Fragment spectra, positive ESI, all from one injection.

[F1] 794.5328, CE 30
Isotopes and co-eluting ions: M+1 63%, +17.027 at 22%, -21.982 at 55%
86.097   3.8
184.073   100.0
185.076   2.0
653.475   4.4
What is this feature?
Likely the lipid PC 36:6;O (C44H76NO9P, [M+H]+). RT = 5.5 min.
Peak assignments: 184.073 C5H15NO4P+

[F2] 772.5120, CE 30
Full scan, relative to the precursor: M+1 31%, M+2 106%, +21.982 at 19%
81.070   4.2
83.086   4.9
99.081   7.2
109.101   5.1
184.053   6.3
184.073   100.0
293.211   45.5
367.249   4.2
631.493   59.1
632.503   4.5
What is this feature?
The ion is C41H75NO10P+. Likely class: Glycerophospholipids. This scan alone may not settle the call. RT = 5.5 min.
Peak assignments: 631.493 C39H67O6+; 293.211 C18H29O3+; 184.073 C5H15NO4P+; 109.101 C8H13+; 99.081 C6H11O+; 83.086 C6H11+; 81.070 C6H9+

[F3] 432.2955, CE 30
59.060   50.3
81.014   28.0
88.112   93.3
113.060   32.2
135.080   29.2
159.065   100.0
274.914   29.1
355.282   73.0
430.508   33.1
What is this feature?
Tentative composition C22H42NO7+. This scan alone may not settle the call. The spectrum may be mixed. RT = 5.5 min.
Peak assignments: 159.065 C7H11O4+; 135.080 C9H11O+; 113.060 C6H9O2+; 88.112 C5H14N+

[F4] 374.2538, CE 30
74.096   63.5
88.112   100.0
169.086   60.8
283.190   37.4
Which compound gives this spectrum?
Tentative composition C19H36NO6+. This scan alone may not settle the call. The spectrum may be mixed. RT = 5.5 min.
Peak assignments: 283.190 C16H27O4+; 169.086 C9H13O3+; 88.112 C5H14N+; 74.096 C4H12N+

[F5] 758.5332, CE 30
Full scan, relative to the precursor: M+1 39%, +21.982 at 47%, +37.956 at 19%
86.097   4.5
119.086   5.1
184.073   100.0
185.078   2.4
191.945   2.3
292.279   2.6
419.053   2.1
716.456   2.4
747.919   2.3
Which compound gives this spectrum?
Tentative composition C41H77NO9P+. RT = 5.5 min.
Peak assignments: 184.073 C5H15NO4P+; 119.086 C9H11+; 86.097 C5H12N+

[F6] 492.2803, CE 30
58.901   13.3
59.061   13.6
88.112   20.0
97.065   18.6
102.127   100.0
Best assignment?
By mass alone: 102.127 C6H16N+, 97.065 C6H9O+, 88.112 C5H14N+, 59.061 C2H7N2+. The spectrum may be mixed. RT = 5.5 min

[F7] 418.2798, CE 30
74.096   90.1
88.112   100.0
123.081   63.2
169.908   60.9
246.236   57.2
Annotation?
Tentative composition C21H40NO7+. This scan alone may not settle the call. The spectrum may be mixed. RT = 5.5 min.
Peak assignments: 123.081 C8H11O+; 88.112 C5H14N+; 74.096 C4H12N+

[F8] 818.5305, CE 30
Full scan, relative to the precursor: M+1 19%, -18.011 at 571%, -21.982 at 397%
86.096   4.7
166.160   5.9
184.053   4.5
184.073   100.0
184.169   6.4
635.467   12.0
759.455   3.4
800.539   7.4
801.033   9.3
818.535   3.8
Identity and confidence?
Tentative composition C44H78NNaO9P+. This ion alone may not settle the call. RT = 5.5 min.
Peak assignments: 818.535 C44H78NNaO9P+ precursor; 635.467 C41H63O5+; 184.169 C11H22NO+; 166.160 C11H20N+; 86.096 C5H12N+

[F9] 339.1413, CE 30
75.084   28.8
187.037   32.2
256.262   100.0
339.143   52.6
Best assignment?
The ion is C15H24NaO7+. This ion alone may not settle the call. The spectrum may be mixed. RT = 5.5 min

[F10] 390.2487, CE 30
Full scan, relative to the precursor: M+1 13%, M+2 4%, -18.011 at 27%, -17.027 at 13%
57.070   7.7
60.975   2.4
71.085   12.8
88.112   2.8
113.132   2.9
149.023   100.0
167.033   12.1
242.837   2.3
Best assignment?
By mass alone: 71.085 C5H11+, 57.070 C4H9+. RT = 5.5 min

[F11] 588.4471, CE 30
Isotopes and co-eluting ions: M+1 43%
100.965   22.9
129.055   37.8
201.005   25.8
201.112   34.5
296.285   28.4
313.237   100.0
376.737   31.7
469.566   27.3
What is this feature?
Likely formula C32H58O8 ([M+NH4]+, ion C32H62NO8+). This scan alone may not settle the call. RT = 5.5 min.
Peak assignments: 313.237 C18H33O4+; 201.112 C10H17O4+; 129.055 C6H9O3+

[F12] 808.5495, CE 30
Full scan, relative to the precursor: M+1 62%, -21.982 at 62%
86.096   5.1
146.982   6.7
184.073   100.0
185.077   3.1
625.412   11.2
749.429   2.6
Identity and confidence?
Tentative composition C45H79NO9P+. RT = 5.5 min.
Peak assignments: 184.073 C5H15NO4P+; 86.096 C5H12N+

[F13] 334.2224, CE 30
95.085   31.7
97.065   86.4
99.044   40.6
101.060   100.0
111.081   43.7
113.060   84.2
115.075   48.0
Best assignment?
Likely formula C16H28O6 ([M+NH4]+, ion C16H32NO6+). The spectrum may be mixed. RT = 5.5 min.
Peak assignments: 115.075 C6H11O2+; 113.060 C6H9O2+; 111.081 C7H11O+; 101.060 C5H9O2+; 99.044 C5H7O2+; 97.065 C6H9O+; 95.085 C7H11+

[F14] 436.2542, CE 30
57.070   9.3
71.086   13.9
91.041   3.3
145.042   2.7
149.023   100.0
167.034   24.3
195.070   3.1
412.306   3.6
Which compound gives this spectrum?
By mass alone: 71.086 C5H11+, 57.070 C4H9+. The spectrum may be mixed. RT = 5.6 min

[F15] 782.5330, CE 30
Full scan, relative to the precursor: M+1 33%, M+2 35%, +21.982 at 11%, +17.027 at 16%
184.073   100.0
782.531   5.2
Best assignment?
Tentative composition C43H77NO9P+. RT = 5.6 min.
Peak assignments: 782.531 C43H77NO9P+ precursor; 184.073 C5H15NO4P+

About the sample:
Sample origin: Caenorhabditis elegans
MS platform: Thermo Orbitrap ID-X Tribrid
Run details: method: positive mode lipidomics, C18; time: day 1 adult; genotype: wild type; medium: NGM plates with OP50, 51 mM NaCl; material: whole worms (day 1 adults); chromatography: Reversed phase; Thermo Accucore Vanquish C18+ UHPLC (100 x 2.1mm, 1.5um)
Title: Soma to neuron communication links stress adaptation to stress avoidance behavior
